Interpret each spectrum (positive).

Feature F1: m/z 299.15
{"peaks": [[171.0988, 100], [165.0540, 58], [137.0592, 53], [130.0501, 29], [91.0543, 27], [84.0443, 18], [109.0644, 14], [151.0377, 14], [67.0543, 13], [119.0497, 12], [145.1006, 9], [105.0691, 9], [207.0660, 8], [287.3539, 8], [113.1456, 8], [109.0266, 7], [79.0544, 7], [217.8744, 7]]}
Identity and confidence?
Fragments with one fitting formula: 145.1006 C11H13+, 91.0543 C7H7+, 84.0443 C4H6NO+, 79.0544 C6H7+, 67.0543 C5H7+. Often a marker: 91.0543 (benzyl or tropylium), 84.0443 (glutamate or glutamine fragment); isomers are possible. Elutes at 3.8 min.

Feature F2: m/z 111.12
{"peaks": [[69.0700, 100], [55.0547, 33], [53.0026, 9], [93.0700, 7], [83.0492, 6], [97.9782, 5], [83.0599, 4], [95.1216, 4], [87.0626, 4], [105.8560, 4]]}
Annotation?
No annotation. Elutes at 3.8 min.

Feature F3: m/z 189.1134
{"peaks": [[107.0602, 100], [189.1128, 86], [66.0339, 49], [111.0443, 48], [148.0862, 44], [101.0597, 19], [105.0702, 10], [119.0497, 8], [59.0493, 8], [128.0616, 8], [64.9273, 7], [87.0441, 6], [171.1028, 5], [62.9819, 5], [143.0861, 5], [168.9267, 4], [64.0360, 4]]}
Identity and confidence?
Fragments with one fitting formula: 107.0602 C6H7N2+, 101.0597 C5H9O2+, 87.0441 C4H7O2+, 66.0339 C4H4N+, 59.0493 C3H7O+. Elutes at 3.9 min.

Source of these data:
Organism: Homo sapiens
MS platform: Q Exactive
Clinical group: resistant hypertension patients
Method: pHILIC, Q Exactive, positive mode MS/MS
Material: urine
Smoking: NonSmoker
Extract: chloroform/methanol/water (1:3:1)
Study: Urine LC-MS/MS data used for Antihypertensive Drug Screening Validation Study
